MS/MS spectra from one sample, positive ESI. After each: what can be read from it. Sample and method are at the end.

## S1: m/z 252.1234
67.0548 | 2
69.0339 | 3
69.0704 | 3
80.9481 | 17
81.0700 | 3
83.0794 | 3
95.0857 | 3 <C7H11+>
104.1070 | 11 <C5H14NO+>
152.0071 | 4
196.0603 | 78 <C9H10NO4+ (loss of C4H8)>
197.0630 | 4
224.0919 | 82 <C11H14NO4+ (loss of C2H4)>
225.0952 | 13
252.1227 | 100 <precursor>
Call: Likely CCOC(=O)c1cc(C(=O)OCC)c(C)nc1C (C13H17NO4, [M+H]+). RT = 4.4 min.
Possible structures for C13H17NO4 [M+H]+ (probability): CCOC(=O)c1cc(C(=O)OCC)c(C)nc1C (0.74); none of these (0.26)

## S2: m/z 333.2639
57.0704 | 45 <C4H9+>
67.0546 | 46 <C5H7+>
69.0703 | 23 <C5H9+>
81.0701 | 72 <C6H9+>
85.0650 | 23 <C5H9O+>
85.1012 | 38 <C6H13+>
93.0699 | 16 <C7H9+>
95.0856 | 56 <C7H11+>
97.1011 | 13 <C7H13+>
107.0855 | 15 <C8H11+>
109.1012 | 49 <C8H13+>
113.0962 | 39 <C7H13O+>
121.1010 | 26 <C9H13+>
123.1170 | 26 <C9H15+>
127.1114 | 22 <C8H15O+>
133.1012 | 18 <C10H13+>
135.1171 | 36 <C10H15+>
139.1117 | 16 <C9H15O+>
147.1170 | 11 <C11H15+>
149.1328 | 15 <C11H17+>
153.1276 | 15 <C10H17O+>
169.1224 | 19 <C10H17O2+>
183.1382 | 13 <C11H19O2+>
187.1332 | 27 <C10H19O3+>
201.1482 | 11 <C11H21O3+>
261.2206 | 14 <C18H29O+ (loss of H8O4)>
279.2316 | 100 <C18H31O2+ (loss of 3 H2O)>
280.2348 | 22
Call: Ion C18H37O5+, likely [M+H]+ of C18H36O5; structure open. Likely class: Fatty Acyls. RT = 4.4 min.
Possible structures for C18H36O5 [M+H]+ (probability): 9,11,12-trihydroxyoctadecanoic acid, CCCCCCC(O)C(O)CC(O)CCCCCCCC(=O)O (0.09); 10,11,12-trihydroxyoctadecanoic acid, CCCCCCC(O)C(O)C(O)CCCCCCCCC(=O)O (0.06); 9,10,12-trihydroxyoctadecanoic acid, CCCCCCC(O)CC(O)C(O)CCCCCCCC(=O)O (0.05); none of these (0.80)

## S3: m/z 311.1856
57.0705 | 13 <C4H9+>
71.0857 | 2
111.0440 | 4
121.0286 | 2
153.0542 | 5 <C8H9O3+>
156.0764 | 2
176.1572 | 2
181.0491 | 3
191.1064 | 3
209.1172 | 100 <C12H17O3+>
210.1210 | 18
237.1122 | 90 <C13H17O4+ (loss of C4H10O)>
237.1356 | 4
238.1156 | 12
255.1220 | 16 <C13H19O5+ (loss of C4H8)>
274.0911 | 3
275.0941 | 4
293.1736 | 5 <C17H25O4+ (loss of H2O)>
311.1855 | 3 <precursor>
Call: Ion C17H27O5+, likely [M+H]+ of C17H26O5; structure open. RT = 4.5 min

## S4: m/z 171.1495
55.0547 | 3
72.0447 | 31 <C3H6NO+ (loss of C6H13N)>
83.0857 | 7 <C6H11+ (loss of C3H8N2O)>
87.0191 | 3
88.9527 | 22
89.0710 | 43 <C3H9N2O+ (loss of C6H10)>
100.1120 | 51 <C6H14N+ (loss of C3H5NO)>
106.9632 | 6
111.0549 | 3
113.1075 | 8 <C6H13N2+ (loss of C3H6O)>
130.0611 | 100
130.9662 | 8
142.1464 | 26
148.9771 | 14
171.1492 | 57 <precursor>
Call: Ion C9H19N2O+, likely [M+H]+ of C9H18N2O; structure open. RT = 4.8 min

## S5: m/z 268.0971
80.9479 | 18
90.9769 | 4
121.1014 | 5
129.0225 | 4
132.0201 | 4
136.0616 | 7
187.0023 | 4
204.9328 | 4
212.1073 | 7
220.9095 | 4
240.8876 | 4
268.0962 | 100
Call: Best ion formula, uncertain: C16H14NO3+. A better scan would help confirm this. RT = 4.7 min

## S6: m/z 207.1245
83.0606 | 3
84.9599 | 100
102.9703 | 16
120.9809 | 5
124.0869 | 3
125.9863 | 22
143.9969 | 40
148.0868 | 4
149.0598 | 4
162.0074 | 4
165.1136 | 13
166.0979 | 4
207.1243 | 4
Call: Best ion formula, uncertain: C10H15N4O+. This spectrum alone may not be enough to confirm it. Much of the strong signal is not assigned to this ion. RT = 4.5 min

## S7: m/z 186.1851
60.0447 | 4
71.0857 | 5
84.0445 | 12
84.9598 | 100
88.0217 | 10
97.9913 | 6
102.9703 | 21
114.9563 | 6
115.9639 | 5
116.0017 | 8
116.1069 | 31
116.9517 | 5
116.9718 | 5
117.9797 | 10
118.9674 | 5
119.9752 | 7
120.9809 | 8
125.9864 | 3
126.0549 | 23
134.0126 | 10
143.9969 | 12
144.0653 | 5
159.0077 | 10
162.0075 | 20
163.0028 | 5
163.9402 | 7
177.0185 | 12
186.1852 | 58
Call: Ion C11H24NO+, likely [M+H]+ of C11H23NO; structure open. Much of the strong signal is not assigned to this ion. RT = 4.9 min

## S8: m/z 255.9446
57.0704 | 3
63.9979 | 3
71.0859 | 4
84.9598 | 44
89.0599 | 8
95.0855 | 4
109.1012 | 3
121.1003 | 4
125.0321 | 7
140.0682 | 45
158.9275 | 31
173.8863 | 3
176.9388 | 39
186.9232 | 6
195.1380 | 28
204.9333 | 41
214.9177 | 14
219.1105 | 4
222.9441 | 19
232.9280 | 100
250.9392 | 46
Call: Likely inorganic or metal-containing ion. RT = 4.6 min

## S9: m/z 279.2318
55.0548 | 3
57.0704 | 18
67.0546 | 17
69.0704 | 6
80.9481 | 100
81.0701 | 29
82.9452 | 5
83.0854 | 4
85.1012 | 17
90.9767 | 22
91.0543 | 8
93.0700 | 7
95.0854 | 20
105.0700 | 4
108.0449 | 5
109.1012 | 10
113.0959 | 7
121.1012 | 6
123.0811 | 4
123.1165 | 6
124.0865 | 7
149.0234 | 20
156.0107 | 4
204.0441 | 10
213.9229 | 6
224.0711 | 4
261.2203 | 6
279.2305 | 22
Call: Best ion formula, uncertain: C18H31O2+. RT = 4.4 min

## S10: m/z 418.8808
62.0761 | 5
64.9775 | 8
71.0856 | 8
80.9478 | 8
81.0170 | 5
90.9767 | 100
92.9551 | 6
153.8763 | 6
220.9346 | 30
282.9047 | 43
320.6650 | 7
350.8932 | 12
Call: Likely inorganic or metal-containing ion. RT = 4.5 min

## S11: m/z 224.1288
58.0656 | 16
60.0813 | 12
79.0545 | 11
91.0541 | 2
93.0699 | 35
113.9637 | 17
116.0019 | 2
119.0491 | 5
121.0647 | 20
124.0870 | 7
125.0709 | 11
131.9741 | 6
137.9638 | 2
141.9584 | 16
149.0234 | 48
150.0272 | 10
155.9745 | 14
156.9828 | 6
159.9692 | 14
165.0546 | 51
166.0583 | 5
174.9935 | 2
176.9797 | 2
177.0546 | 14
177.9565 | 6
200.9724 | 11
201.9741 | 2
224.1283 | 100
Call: Best ion formula, uncertain: C12H18NO3+. RT = 4.4 min

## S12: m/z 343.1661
80.9480 | 4
82.9450 | 3
89.0599 | 8
132.0443 | 100 <C8H6NO+>
133.0477 | 3
150.0552 | 5 <C8H8NO2+>
178.0863 | 4 <C10H12NO2+>
251.0807 | 22
252.0829 | 3
297.1226 | 13 <C17H17N2O3+ (loss of C2H6O)>
Call: Tentatively CCOC(=O)Nc1ccccc1Cc1ccccc1NC(=O)OCC or a related isomer (C19H22N2O4, [M+H]+). Likely class: Benzene and substituted derivatives. RT = 4.7 min.
Possible structures for C19H22N2O4 [M+H]+ (probability): CCOC(=O)Nc1ccccc1Cc1ccccc1NC(=O)OCC (0.32); CCOC(=O)Nc1ccc(Cc2ccc(NC(=O)OCC)cc2)cc1 (0.26); CCOC(=O)Nc1ccc(Cc2ccccc2NC(=O)OCC)cc1 (0.06); none of these (0.36)

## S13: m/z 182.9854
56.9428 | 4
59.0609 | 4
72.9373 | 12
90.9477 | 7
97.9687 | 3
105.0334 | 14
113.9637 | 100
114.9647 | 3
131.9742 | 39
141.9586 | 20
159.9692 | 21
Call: Likely inorganic or metal-containing ion. RT = 4.7 min

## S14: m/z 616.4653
57.0340 | 5 <C3H5O+>
59.0496 | 100 <C3H7O+>
60.0532 | 3
117.0909 | 49 <C6H13O2+>
149.1108 | 3
158.0194 | 3
175.1328 | 13 <C9H19O3+>
267.0365 | 3
285.0876 | 3
348.2846 | 3
391.4540 | 3
Call: Likely PPG (10), CC(O)COC(C)COC(C)COC(C)COC(C)COC(C)COC(C)COC(C)COC(C)COC(C)CO (C30H62O11, [M+NH4]+). Likely class: Organooxygen compounds. RT = 4.6 min.
Possible structures for C30H62O11 [M+NH4]+ (probability): PPG (10), CC(O)COC(C)COC(C)COC(C)COC(C)COC(C)COC(C)COC(C)COC(C)COC(C)CO (0.80); CC(O)COC(C)COC(C)COC(C)COC(C)COCC(C)OCC(C)OCC(C)OCC(C)OCC(C)O (0.06); none of these (0.14)

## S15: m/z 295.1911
55.0184 | 7 <C3H3O+>
57.0703 | 49 <C4H9+>
59.0496 | 5 <C3H7O+>
70.0434 | 6
73.0288 | 7 <C3H5O2+>
80.9479 | 13
83.0855 | 12 <C6H11+>
85.0285 | 100 <C4H5O2+>
90.9766 | 67
101.0233 | 40 <C4H5O3+>
121.1004 | 7 <C9H13+>
133.1014 | 12 <C10H13+>
139.1113 | 11 <C9H15O+>
158.9646 | 28
161.0945 | 8
165.0549 | 9 <C9H9O3+>
175.1120 | 35 <C12H15O+>
193.1217 | 31 <C12H17O2+>
194.1265 | 12
203.1070 | 10
207.0051 | 6
221.1173 | 98 <C13H17O3+ (loss of C4H10O)>
222.1210 | 10
239.1287 | 9 <C13H19O4+ (loss of C4H8)>
249.1833 | 9 <C16H25O2+ (loss of CH2O2)>
295.1900 | 13 <precursor>
Call: Ion C17H27O4+, likely [M+H]+ of C17H26O4; structure open. RT = 4.8 min

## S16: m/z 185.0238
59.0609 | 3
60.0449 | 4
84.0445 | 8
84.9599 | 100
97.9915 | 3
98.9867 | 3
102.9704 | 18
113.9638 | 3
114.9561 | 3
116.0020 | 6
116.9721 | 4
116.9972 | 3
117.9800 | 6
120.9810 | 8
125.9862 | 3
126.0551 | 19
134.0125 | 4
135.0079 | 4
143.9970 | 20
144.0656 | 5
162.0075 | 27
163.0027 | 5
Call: Reads as calcium adduct ion (CaC5H9N2O3+). RT = 4.5 min

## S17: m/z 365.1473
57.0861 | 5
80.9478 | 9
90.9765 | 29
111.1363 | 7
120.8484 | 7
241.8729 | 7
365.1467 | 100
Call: Composition C19H22N2NaO4+; not identified further. This ion alone may not settle the call. RT = 4.7 min

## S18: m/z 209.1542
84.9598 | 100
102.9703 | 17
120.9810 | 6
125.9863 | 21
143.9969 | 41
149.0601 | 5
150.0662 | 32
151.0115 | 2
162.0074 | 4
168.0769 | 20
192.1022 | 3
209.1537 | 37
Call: Best ion formula, uncertain: C13H21O2+. This spectrum alone may not be enough to confirm it. Much of the strong signal is not assigned to this ion. RT = 4.5 min

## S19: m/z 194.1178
58.0656 | 16 <C3H8N+>
89.0598 | 3
107.0490 | 2
135.0440 | 48 <C8H7O2+ (loss of C3H9N)>
136.0474 | 5
136.0867 | 1
138.0662 | 2
166.0859 | 2 <C9H12NO2+ (loss of C2H4)>
177.0545 | 2
179.0939 | 1
194.1175 | 100 <precursor>
Call: [M]+ of C11H16NO2; best candidate, uncertain: (4-carboxyphenyl)methyl-trimethylazanium, C[N+](C)(C)Cc1ccc(C(=O)O)cc1. RT = 4.6 min.
Possible structures for C11H16NO2 [M]+ (probability): (4-carboxyphenyl)methyl-trimethylazanium, C[N+](C)(C)Cc1ccc(C(=O)O)cc1 (0.56); (3-carboxyphenyl)methyl-trimethylazanium, C[N+](C)(C)Cc1cccc(C(=O)O)c1 (0.06); none of these (0.38)

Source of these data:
MS platform: Q Exactive
Study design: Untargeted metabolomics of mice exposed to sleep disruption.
Run type: blank
Method: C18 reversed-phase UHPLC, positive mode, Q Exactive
Data set: ONR MouseStudy
Accession: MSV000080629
